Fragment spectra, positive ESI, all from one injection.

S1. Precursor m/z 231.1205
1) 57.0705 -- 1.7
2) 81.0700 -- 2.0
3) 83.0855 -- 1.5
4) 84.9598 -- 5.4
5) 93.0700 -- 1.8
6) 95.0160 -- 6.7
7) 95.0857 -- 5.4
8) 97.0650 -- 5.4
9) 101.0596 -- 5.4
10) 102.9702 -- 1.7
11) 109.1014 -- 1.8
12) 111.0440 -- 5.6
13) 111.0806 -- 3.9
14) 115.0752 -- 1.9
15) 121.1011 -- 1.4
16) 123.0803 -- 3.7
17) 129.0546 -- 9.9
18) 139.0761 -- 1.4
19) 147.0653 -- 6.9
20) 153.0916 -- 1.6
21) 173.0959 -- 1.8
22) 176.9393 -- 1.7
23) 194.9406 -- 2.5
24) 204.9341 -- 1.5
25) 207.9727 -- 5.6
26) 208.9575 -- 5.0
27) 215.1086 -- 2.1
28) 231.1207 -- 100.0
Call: Low-mass fragments fit 121.1011 C9H13+, 95.0857 C7H11+, 93.0700 C7H9+, 81.0700 C6H9+, 57.0705 C4H9+. No confident formula. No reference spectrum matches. RT = 107 s

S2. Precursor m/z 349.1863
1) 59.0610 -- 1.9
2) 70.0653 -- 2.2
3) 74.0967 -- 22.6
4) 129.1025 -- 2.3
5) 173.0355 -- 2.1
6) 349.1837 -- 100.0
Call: Low-mass fragments fit 74.0967 C4H12N+, 70.0653 C4H8N+, 59.0610 C2H7N2+. Ranked ion formulas (unconfirmed): C17H25N4O4+, score 0.12. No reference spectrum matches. RT = 109 s

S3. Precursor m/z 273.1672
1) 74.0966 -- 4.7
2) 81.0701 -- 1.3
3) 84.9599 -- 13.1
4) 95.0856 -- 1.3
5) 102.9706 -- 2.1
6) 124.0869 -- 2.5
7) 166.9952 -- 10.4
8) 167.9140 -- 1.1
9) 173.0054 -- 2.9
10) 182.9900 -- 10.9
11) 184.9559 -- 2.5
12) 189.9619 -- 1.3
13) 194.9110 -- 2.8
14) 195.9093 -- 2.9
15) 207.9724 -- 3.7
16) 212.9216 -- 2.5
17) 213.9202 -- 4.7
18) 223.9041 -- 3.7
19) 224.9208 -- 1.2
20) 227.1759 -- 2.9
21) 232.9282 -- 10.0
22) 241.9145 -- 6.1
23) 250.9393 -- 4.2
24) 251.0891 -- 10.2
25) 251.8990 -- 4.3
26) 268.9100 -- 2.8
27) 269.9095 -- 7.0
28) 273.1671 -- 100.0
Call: Low-mass fragments fit 95.0856 C7H11+, 81.0701 C6H9+, 74.0966 C4H12N+. No confident formula. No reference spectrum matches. RT = 109 s

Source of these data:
Instrument: Q Exactive
Study design: Data set from a Q Exactive LC-MS/MS study of a cyclic peptide natural product, 94NPD2, which is similar to veraguamides. The runs include the sample, related fraction, blanks and a standard mix; no comparison between biological conditions is designed.
Preparation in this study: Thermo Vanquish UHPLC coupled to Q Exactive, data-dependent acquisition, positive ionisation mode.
Method: Q Exactive, Vanquish, DDA, positive mode
Study: cyclic peptide 94NPD2 - positive mode
